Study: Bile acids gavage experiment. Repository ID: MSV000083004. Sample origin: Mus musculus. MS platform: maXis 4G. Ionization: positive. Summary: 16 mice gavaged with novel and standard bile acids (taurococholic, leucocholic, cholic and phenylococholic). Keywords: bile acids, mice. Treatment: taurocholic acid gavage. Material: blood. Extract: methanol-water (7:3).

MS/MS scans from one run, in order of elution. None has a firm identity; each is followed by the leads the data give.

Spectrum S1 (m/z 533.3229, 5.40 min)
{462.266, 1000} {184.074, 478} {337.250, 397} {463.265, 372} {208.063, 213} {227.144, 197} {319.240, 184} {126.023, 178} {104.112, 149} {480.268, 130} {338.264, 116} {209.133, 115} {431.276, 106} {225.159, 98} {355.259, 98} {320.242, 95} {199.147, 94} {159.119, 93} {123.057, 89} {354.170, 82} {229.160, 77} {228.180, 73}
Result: No formula scored well. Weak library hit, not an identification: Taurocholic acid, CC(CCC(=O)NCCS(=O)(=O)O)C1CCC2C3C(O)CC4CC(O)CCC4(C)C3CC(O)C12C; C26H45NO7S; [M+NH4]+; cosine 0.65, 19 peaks.

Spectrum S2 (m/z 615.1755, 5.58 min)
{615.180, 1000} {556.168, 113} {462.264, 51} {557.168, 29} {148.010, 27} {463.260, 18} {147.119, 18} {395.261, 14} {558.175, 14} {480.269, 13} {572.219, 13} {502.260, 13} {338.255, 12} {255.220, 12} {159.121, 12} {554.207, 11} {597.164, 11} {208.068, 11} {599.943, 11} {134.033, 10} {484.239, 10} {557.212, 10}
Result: Ranked ion formulas (unconfirmed): C27H35BrF3N4O4+ (score 0.10, explains 72%). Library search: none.

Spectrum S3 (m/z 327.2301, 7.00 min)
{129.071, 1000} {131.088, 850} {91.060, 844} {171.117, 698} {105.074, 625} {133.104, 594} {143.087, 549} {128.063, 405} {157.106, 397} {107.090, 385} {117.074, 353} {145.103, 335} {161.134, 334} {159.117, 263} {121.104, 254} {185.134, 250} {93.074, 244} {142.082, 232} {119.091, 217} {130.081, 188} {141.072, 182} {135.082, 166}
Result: Ion formula C22H31O2+; adduct and structure open. Some main peaks are unassigned, so the spectrum may be mixed.

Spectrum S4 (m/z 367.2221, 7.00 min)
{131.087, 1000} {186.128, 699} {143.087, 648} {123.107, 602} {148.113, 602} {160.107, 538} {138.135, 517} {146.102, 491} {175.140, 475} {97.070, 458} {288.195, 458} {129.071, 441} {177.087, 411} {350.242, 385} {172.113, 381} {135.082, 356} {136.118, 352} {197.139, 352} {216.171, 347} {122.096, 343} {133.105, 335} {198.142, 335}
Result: Small ions: 172.113 C12H14N+, 148.113 C10H14N+, 143.087 C11H11+, 131.087 C10H11+, 129.071 C10H9+. No formula scored well. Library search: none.

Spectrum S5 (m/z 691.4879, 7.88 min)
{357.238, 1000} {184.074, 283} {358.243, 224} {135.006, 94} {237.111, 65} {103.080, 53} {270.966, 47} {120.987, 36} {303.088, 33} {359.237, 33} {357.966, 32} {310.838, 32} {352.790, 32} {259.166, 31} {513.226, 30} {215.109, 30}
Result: Ion formula probably C42H68NaO6+.

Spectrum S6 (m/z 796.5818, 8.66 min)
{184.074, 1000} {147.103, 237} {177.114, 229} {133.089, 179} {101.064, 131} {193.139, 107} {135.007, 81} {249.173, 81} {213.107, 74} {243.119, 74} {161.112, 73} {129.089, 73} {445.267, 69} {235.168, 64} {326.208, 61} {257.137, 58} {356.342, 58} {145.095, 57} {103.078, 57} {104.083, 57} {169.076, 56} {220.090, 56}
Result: Ion formula probably C45H83NO8P+.
Peak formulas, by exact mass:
133.089 C9H11N+•
147.103 C7H15O3+
184.074 C5H15NO4P+
243.119 C19H15+

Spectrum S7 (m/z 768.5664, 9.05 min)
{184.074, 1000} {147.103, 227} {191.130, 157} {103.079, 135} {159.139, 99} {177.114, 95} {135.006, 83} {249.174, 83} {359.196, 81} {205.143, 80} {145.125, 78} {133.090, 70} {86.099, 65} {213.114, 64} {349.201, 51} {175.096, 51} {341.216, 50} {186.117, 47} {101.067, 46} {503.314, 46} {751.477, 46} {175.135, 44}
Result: Small ions: 159.139 C9H19O2+, 147.103 C7H15O3+. No formula scored well. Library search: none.
